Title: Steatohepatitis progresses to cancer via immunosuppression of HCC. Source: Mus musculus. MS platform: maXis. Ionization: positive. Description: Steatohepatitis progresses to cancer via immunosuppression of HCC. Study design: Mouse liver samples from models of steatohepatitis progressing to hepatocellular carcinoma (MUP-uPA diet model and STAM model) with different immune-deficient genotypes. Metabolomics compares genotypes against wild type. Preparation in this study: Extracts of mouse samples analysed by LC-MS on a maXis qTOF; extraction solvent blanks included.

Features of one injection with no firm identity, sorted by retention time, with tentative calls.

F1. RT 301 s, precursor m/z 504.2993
123.116 8 C9H15+
130.050 100 C5H8NO3+
131.087 9
169.101 9 C13H13+
355.262 15 C24H35O2+
373.272 26
381.180 9
443.179 10
461.186 32
479.146 8
479.196 42
480.200 8
502.284 12
504.303 26 C25H46NO7S+ precursor
What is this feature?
Best ion formula, uncertain: C25H46NO7S+. Confidence 0.57.

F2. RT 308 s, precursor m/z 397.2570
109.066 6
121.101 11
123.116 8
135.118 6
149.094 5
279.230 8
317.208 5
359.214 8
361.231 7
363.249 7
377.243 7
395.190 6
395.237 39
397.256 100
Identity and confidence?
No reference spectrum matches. No confident formula. Fragments with one fitting formula: 121.101 C9H13+.

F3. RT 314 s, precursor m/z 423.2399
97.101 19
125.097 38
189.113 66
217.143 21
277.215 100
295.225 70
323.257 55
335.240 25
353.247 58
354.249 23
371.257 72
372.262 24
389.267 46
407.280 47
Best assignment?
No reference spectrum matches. No confident formula. Fragments with one fitting formula: 125.097 C8H13O+, 97.101 C7H13+.

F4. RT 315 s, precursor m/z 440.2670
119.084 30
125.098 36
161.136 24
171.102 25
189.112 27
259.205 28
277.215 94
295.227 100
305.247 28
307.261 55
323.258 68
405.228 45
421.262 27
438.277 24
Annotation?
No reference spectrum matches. No confident formula. Fragments with one fitting formula: 171.102 C9H15O3+.

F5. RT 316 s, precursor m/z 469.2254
119.087 9 C9H11+
133.103 9
159.117 12 C12H15+
353.251 18 C21H37O2S+
354.253 10
371.260 100 C24H35O3+
429.260 16
431.312 13
436.265 14
437.271 14
446.281 13
466.287 16
467.208 24
469.225 15 C24H37O7S+ precursor
Best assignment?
Best ion formula, uncertain: C24H37O7S+. Confidence 0.79.

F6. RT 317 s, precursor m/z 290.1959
111.046 9
135.118 6
145.103 6
153.129 20
163.113 16 C11H15O+
164.116 7
181.123 33 C11H17O2+
191.105 18
209.118 39 C12H17O3+
227.127 48
228.130 15
255.159 100 C14H23O4+
256.162 19
273.167 16
What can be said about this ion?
Best ion formula, uncertain: C14H28NO5+. A better scan would help confirm this. Confidence 0.88.

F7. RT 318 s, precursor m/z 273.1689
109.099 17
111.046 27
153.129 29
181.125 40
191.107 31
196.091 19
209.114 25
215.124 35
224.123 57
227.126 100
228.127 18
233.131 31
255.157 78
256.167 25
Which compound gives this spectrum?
Best ion formula, uncertain: C14H25O5+. Another ion of the same compound would help confirm this. Much of the strong signal is not assigned to this ion.

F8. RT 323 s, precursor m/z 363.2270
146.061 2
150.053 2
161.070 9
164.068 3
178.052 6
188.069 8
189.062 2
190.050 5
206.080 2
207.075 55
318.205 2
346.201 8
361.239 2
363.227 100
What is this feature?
Best ion formula, uncertain: C20H31N2O4+. A better scan would help confirm this.

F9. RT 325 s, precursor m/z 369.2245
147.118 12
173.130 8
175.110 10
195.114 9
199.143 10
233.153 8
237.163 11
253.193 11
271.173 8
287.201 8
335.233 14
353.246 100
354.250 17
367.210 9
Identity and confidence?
Best ion formula, uncertain: C18H34NaO6+. The call may need more than this one scan. Much of the strong signal is not assigned to this ion.

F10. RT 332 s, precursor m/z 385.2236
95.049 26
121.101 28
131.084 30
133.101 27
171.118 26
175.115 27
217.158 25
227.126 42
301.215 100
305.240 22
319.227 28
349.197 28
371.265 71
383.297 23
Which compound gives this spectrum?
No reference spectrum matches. No confident formula. Fragments with one fitting formula: 171.118 C13H15+, 133.101 C10H13+, 121.101 C9H13+.

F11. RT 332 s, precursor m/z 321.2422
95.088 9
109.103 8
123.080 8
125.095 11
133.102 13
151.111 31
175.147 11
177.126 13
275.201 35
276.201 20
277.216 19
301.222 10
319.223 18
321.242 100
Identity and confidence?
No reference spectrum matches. No confident formula. Precursor loses C2H6O to 275.201. Fragments with one fitting formula: 133.102 C10H13+.

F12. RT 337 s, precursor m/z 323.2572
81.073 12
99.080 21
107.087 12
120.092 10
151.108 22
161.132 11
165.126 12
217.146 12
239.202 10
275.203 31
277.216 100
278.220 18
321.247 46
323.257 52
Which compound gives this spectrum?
Best ion formula, uncertain: C20H35O3+.

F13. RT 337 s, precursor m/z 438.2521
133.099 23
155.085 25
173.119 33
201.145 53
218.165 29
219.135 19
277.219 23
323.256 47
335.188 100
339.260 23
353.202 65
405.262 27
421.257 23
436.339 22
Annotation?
Best ion formula, uncertain: C20H40NO7S+. Another ion of the same compound would help confirm this.

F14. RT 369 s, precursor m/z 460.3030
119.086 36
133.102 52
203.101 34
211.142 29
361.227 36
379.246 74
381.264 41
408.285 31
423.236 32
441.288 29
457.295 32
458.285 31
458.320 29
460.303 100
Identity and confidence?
Best ion formula, uncertain: C25H43NNaO5+.

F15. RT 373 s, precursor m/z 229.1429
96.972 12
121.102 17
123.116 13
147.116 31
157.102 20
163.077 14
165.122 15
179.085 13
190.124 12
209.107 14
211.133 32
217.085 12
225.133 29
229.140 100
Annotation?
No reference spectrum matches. No confident formula. Precursor loses H2O to 211.133.

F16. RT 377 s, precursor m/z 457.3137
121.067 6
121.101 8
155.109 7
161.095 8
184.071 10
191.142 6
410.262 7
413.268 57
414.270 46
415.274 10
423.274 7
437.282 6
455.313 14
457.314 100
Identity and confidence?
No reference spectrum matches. No confident formula. Fragments with one fitting formula: 121.101 C9H13+.

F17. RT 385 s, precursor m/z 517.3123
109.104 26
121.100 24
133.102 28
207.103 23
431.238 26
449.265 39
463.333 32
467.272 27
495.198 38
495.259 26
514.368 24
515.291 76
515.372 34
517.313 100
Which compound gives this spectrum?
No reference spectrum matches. No confident formula. Fragments with one fitting formula: 133.102 C10H13+.

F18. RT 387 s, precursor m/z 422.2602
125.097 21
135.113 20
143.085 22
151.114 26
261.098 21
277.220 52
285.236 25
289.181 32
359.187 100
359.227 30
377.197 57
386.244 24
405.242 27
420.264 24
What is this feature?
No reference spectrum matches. No confident formula. Fragments with one fitting formula: 143.085 C11H11+, 135.113 C5H15N2O2+.

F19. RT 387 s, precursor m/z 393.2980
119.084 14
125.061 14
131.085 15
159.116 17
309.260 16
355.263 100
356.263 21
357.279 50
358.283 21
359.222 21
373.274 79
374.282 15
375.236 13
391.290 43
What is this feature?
Composition C24H41O4+; not identified further. A better scan would help confirm this.

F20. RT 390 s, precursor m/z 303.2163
119.085 9 C9H11+
133.102 19 C10H13+
147.117 65 C11H15+
148.119 12
157.105 16
165.127 50 C11H17O+
175.113 34
193.123 100
194.126 16
211.131 24
239.165 59 C14H23O3+
240.167 20
257.174 15 C14H25O4+
285.208 79 C16H29O4+
Annotation?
C16H31O5+; most likely C16H30O5 as [M+H]+. No structure assigned. Class: Fatty Acyls. Confidence 0.91.

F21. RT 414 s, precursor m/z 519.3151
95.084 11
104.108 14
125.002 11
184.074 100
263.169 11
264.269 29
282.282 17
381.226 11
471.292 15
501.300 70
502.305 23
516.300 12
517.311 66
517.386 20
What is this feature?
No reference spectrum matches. No confident formula. Fragments with one fitting formula: 104.108 C5H14NO+.

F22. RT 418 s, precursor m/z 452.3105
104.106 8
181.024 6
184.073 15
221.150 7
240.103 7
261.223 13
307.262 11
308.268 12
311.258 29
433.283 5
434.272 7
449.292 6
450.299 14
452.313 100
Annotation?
Best ion formula, uncertain: C22H47NO6P+. A better scan would help confirm this.

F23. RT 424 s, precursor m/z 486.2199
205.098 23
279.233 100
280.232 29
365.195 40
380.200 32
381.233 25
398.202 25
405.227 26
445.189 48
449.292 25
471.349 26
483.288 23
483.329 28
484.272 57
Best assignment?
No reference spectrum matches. No confident formula.

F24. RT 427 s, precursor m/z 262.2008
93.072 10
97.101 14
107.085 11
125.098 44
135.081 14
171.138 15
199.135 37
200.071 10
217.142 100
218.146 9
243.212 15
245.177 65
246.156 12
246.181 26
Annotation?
Best ion formula, uncertain: C13H28NO4+. Another ion of the same compound would help confirm this.

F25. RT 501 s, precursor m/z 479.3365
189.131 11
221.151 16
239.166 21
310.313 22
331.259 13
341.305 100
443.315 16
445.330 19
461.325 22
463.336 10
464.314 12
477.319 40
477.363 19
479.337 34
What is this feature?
Best ion formula, uncertain: C28H47O6+.

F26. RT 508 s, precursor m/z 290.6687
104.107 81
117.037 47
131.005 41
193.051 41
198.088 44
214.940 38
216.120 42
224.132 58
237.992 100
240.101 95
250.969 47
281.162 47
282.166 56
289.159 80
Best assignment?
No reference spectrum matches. No confident formula.

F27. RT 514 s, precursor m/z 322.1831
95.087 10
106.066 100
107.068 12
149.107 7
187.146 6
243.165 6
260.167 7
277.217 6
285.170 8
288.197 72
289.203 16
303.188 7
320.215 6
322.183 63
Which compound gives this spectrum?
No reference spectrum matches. No confident formula. Precursor loses H2S to 288.197. Fragments with one fitting formula: 149.107 C9H13N2+.

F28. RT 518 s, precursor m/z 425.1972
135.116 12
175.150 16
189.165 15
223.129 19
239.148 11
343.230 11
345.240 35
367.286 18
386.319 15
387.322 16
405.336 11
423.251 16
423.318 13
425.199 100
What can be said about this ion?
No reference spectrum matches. No confident formula. Precursor loses SO3 to 345.240.

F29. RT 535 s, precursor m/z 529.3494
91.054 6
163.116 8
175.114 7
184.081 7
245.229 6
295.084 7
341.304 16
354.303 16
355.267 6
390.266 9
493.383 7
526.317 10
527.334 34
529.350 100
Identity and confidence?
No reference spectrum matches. No confident formula. Fragments with one fitting formula: 91.054 C7H7+. Often a marker: 91.054 (benzyl or tropylium); isomers are possible.
